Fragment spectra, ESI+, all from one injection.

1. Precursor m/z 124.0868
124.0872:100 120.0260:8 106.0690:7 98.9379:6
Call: Tentative composition C6H10N3+. It comes off at 351 s.

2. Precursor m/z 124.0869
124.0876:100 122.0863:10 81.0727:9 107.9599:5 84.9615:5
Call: C6H10N3+; most likely C6H9N3 as [M+H]+. No structure assigned. It comes off at 359 s.

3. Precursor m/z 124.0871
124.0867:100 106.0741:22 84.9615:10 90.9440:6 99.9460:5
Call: Ion formula C6H10N3+; adduct and structure open. This scan alone may not settle the call. It comes off at 364 s.

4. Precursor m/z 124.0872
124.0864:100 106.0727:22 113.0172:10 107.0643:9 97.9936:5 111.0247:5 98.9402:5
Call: Tentative composition C6H10N3+. It comes off at 369 s.

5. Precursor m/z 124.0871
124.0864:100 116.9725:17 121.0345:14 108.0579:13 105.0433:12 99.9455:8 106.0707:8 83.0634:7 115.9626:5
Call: Tentative composition C6H10N3+. It comes off at 369 s.

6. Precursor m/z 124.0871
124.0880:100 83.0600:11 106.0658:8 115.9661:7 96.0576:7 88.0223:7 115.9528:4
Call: Tentative composition C6H10N3+. It comes off at 370 s.

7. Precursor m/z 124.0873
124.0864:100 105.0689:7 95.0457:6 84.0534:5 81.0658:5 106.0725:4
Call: Tentative composition C6H10N3+. This scan alone may not settle the call. It comes off at 372 s.

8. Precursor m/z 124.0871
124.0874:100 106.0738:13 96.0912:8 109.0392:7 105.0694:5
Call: Tentative composition C6H10N3+. It comes off at 373 s.

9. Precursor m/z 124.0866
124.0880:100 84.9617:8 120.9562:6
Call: Ion formula C6H10N3+; adduct and structure open. This scan alone may not settle the call. It comes off at 374 s.

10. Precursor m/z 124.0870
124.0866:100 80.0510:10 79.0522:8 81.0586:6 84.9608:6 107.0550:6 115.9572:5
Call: C6H10N3+; most likely C6H9N3 as [M+H]+. No structure assigned. It comes off at 375 s.

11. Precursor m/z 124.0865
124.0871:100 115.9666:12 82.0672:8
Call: Tentative composition C6H10N3+. This scan alone may not settle the call. It comes off at 375 s.

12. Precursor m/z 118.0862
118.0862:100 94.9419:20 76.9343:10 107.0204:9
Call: Tentative composition C5H12NO2+. It comes off at 399 s.

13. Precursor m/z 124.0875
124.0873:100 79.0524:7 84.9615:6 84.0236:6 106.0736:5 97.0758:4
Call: Tentative composition C6H10N3+. It comes off at 404 s.

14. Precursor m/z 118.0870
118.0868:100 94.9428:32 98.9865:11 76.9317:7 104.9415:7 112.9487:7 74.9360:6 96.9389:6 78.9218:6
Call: Tentative composition C5H12NO2+. This scan alone may not settle the call. It comes off at 405 s.

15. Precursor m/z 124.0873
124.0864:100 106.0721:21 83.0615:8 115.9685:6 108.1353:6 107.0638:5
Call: Tentative composition C6H10N3+. It comes off at 406 s.

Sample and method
Species named by the depositors: Homo sapiens
Mass spectrometer: maXis
Study design: Culture supernatant extracts of human microbiome project bacterial isolates were profiled by LC-MS. Isolates were grown aerobically or anaerobically in different media (BHI, RCM, TSB), with blanks and QC included.
Medium: tryptic soy broth
Strain: Enterococcus faecium 503
Extract: SPE, 100% methanol elution
Method: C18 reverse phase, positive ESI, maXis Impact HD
Material: culture supernatant
Setting: anaerobic
Data set: HMP cultures full set
